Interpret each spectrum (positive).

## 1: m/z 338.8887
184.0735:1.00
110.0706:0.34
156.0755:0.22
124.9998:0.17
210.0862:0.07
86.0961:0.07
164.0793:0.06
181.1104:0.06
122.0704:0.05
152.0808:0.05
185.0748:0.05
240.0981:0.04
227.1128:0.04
By mass alone: 122.0704 C6H8N3+, 110.0706 C5H8N3+, 86.0961 C5H12N+. Possible markers: 110.0706 (histidine immonium). Observed at 440 s.

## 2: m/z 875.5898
438.2987:1.00
184.0739:0.39
439.3016:0.24
266.2853:0.18
420.2879:0.13
284.2956:0.10
522.3564:0.06 [C26H53NO7P+]
267.2874:0.05
440.3051:0.04
155.0105:0.04
364.2634:0.04
504.3427:0.04
482.3650:0.03
Probably LPE O-16:1, C21H44NO6P, as [2M+H]+. This ion alone may not settle the call. (p = 0.83). Observed at 431 s.

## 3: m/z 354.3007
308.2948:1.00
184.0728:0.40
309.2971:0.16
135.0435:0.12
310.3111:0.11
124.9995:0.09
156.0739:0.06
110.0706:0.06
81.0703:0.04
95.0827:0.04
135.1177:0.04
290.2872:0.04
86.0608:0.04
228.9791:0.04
Neutral losses: CO2 to 310.3111, CH2O2 to 308.2948. By mass alone: 110.0706 C5H8N3+. Observed at 427 s.

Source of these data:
Source given for the study: food metagenome
Acquired on: maXis
Setting: solid material, frozen
Material: Egg_omelet_or_scrambled_egg_with_meat_made_without_fat
Method: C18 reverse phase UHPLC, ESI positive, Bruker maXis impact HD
Extract: ethanol-water (19:1)
Dataset: GFOP - Food - Beverage - Data set 1
